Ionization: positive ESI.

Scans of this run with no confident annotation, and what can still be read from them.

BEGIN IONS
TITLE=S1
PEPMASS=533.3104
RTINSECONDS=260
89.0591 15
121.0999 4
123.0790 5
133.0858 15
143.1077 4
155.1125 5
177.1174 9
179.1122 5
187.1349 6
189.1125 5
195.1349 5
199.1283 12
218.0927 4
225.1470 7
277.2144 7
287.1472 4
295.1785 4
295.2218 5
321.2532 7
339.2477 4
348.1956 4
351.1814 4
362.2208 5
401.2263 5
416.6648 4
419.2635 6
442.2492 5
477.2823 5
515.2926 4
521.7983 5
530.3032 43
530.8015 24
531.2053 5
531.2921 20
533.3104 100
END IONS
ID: Best ion formula, uncertain: C30H45O8+.

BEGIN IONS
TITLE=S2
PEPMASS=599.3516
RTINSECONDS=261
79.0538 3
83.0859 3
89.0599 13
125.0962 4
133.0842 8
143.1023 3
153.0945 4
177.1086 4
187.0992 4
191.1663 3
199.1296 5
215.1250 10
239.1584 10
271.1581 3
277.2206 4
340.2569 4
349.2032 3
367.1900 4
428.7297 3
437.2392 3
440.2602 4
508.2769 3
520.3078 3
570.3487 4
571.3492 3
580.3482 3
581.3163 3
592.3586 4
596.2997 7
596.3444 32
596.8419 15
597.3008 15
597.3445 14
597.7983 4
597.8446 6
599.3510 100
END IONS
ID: Fragments with one fitting formula: 125.0962 C8H13O+, 89.0599 C4H9O2+, 83.0859 C6H11+, 79.0538 C6H7+. Often a marker: 89.0599 (polyethylene glycol unit); isomers are possible.

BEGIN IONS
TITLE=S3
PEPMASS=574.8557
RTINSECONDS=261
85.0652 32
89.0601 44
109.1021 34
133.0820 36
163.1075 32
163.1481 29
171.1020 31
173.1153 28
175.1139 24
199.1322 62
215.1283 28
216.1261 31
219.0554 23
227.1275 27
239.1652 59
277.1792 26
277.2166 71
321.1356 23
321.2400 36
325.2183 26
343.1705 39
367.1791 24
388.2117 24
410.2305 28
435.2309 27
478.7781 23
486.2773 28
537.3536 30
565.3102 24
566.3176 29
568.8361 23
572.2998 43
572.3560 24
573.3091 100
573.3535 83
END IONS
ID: Fragments with one fitting formula: 171.1020 C9H15O3+, 163.1481 C12H19+, 163.1075 C6H15N2O3+, 89.0601 C4H9O2+, 85.0652 C5H9O+. Often a marker: 89.0601 (polyethylene glycol unit); isomers are possible.

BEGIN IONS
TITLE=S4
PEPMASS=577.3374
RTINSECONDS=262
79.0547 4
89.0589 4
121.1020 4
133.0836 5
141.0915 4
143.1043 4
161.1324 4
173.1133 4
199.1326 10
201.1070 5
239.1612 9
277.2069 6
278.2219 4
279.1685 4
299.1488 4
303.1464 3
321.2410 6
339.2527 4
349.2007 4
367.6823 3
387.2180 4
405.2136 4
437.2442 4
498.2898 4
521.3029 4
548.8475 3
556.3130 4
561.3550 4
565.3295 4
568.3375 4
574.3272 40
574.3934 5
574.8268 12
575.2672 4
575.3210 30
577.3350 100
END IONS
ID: Best ion formula, uncertain: C32H49O9+. This scan alone may not settle the call.

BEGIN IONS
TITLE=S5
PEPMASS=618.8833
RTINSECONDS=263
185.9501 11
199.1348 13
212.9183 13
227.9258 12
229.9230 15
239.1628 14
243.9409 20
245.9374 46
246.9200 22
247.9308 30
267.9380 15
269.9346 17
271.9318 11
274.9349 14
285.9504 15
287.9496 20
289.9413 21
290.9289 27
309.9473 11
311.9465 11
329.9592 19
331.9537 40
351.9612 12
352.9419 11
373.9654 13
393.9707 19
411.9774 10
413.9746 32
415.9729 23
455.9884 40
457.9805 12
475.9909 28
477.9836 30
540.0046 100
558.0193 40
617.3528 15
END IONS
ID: Likely inorganic or metal-containing ion. Estimated probability 0.80.

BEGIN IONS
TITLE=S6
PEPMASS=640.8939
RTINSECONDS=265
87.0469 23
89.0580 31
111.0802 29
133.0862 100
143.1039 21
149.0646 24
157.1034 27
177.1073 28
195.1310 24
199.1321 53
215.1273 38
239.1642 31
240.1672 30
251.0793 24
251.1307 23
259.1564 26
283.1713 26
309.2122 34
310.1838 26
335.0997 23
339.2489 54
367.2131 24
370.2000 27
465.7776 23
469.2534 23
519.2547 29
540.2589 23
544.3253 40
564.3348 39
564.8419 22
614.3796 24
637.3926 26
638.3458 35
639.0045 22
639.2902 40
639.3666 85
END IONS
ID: Fragments with one fitting formula: 133.0862 C6H13O3+, 111.0802 C7H11O+. Often a marker: 133.0862 (polyethylene glycol unit); isomers are possible.

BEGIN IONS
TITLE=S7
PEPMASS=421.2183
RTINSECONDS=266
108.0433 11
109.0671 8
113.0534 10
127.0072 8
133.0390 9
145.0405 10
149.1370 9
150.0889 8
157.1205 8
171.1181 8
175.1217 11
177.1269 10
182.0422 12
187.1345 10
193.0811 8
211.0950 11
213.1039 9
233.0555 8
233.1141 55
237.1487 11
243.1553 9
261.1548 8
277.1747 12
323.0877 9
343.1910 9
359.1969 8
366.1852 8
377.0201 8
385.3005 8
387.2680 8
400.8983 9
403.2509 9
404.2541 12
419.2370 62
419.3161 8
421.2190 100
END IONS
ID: Best ion formula, uncertain: C21H34NaO7+. This scan alone may not settle the call.

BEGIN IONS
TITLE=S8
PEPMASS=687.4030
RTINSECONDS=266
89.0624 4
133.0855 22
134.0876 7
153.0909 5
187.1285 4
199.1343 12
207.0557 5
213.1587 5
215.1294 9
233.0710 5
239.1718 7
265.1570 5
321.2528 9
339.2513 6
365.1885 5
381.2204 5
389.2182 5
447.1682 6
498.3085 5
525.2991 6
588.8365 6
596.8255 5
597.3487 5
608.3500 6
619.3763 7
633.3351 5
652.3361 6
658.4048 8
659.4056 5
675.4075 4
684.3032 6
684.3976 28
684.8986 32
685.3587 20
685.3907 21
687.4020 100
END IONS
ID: Mass differences fit CO to 659.4056. Fragments with one fitting formula: 133.0855 C6H13O3+. Often a marker: 133.0855 (polyethylene glycol unit); isomers are possible.

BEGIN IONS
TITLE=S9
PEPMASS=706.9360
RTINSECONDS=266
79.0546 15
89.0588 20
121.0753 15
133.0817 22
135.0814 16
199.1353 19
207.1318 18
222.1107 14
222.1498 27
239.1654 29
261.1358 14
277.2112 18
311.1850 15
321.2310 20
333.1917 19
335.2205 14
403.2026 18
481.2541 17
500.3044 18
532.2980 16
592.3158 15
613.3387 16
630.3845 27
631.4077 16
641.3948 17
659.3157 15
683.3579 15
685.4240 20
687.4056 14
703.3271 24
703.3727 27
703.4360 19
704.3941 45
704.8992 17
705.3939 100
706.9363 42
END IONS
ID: Fragments with one fitting formula: 121.0753 C7H9N2+, 89.0588 C4H9O2+, 79.0546 C6H7+. Often a marker: 89.0588 (polyethylene glycol unit); isomers are possible.

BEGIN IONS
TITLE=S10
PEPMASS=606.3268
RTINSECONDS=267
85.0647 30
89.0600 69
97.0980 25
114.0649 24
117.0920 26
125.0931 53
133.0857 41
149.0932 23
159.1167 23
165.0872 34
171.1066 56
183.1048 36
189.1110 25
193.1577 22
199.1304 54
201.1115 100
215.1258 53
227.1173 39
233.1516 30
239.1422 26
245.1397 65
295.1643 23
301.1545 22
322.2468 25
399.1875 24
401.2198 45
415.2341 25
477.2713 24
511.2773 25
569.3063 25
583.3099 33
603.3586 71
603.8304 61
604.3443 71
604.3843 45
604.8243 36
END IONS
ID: Fragments with one fitting formula: 159.1167 C12H15+, 133.0857 C6H13O3+, 89.0600 C4H9O2+, 85.0647 C5H9O+. Often a marker: 133.0857 (polyethylene glycol unit), 89.0600 (polyethylene glycol unit); isomers are possible.

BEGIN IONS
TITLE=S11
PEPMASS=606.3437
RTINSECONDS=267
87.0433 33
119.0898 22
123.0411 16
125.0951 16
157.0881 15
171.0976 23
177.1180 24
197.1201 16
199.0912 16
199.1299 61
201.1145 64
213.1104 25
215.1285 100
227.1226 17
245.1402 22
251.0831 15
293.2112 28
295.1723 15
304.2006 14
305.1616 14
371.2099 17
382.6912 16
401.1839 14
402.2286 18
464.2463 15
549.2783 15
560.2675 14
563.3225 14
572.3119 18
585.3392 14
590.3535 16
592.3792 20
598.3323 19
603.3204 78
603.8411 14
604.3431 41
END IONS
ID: Fragments with one fitting formula: 87.0433 C4H7O2+.

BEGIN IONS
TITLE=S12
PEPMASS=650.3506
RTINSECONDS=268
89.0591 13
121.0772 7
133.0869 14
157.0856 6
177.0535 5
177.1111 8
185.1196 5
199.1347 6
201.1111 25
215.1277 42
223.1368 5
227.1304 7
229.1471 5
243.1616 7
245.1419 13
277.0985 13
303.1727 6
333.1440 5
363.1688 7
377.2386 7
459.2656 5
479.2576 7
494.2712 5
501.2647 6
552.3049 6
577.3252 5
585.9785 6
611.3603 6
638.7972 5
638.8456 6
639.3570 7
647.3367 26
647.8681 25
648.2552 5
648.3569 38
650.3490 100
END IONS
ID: Fragments with one fitting formula: 157.0856 C8H13O3+, 89.0591 C4H9O2+. Often a marker: 89.0591 (polyethylene glycol unit); isomers are possible.

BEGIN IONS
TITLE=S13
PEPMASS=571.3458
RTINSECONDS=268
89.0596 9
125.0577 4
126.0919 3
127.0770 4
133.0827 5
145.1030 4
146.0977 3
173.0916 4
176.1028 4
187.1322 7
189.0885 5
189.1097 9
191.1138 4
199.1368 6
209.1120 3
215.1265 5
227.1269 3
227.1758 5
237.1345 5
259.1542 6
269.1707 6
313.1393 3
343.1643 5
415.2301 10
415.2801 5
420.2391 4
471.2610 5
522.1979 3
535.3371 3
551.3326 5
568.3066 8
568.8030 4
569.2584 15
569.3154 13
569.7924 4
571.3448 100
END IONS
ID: Fragments with one fitting formula: 173.0916 C7H13N2O3+, 89.0596 C4H9O2+. Often a marker: 89.0596 (polyethylene glycol unit); isomers are possible.

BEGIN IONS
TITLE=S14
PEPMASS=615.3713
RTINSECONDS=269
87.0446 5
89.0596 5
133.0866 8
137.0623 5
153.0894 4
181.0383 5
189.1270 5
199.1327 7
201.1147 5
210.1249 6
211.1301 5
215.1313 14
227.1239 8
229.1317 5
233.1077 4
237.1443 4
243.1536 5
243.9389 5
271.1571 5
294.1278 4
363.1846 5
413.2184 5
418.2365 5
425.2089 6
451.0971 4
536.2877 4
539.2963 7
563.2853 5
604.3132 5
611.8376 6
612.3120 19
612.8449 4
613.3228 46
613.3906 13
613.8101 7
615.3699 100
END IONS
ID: Best ion formula, uncertain: C28H51N6O9+. The call may need more than this one scan.

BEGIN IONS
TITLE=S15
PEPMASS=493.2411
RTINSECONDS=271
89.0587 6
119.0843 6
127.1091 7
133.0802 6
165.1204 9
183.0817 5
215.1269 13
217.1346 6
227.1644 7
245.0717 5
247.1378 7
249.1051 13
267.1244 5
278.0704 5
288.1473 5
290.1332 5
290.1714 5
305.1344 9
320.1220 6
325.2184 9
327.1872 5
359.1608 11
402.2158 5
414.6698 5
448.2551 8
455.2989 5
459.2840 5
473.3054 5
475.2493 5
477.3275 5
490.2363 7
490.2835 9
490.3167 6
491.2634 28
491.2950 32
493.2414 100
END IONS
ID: Best ion formula, uncertain: C24H38NaO9+. This ion alone may not settle the call.
